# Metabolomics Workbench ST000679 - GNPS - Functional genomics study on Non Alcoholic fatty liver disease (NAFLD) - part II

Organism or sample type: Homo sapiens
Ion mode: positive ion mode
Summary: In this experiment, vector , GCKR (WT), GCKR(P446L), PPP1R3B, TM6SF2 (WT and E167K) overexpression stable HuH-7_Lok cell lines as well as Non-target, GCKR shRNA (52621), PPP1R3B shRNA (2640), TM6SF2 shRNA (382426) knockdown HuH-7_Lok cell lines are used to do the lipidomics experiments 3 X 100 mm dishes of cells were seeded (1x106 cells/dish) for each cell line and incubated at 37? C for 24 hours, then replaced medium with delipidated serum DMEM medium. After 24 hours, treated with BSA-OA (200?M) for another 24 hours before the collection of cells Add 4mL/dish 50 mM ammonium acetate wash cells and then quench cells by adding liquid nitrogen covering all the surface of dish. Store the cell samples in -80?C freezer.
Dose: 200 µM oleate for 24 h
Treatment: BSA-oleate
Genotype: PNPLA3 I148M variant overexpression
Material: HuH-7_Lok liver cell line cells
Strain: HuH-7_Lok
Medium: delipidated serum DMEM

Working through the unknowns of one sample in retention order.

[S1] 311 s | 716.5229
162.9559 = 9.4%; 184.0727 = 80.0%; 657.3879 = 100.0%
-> Tentative composition C39H75NO8P+.

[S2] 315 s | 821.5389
184.0734 = 2.6%; 219.1745 = 3.2% "C15H23O+"; 339.2888 = 58.9% "C21H39O3+"; 385.2706 = 28.4% "C18H42O6P+"; 649.5074 = 2.5%; 723.5219 = 2.5%; 723.5514 = 6.4% "C46H75O6+ (loss of H3PO4)"; 730.4521 = 2.6%; 739.5074 = 3.3% "C45H72O6P+ (loss of CH6O4)"; 748.4573 = 2.7%; 803.5023 = 2.8%; 821.5311 = 100.0% "C46H78O10P+ precursor"
-> Tentative composition C46H78O10P+.

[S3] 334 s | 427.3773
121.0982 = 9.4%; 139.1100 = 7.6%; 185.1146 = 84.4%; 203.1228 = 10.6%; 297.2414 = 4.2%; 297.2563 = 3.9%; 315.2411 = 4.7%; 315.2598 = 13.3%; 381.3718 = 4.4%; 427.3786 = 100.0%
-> Tentative composition C26H51O4+. This scan alone may not settle the call.
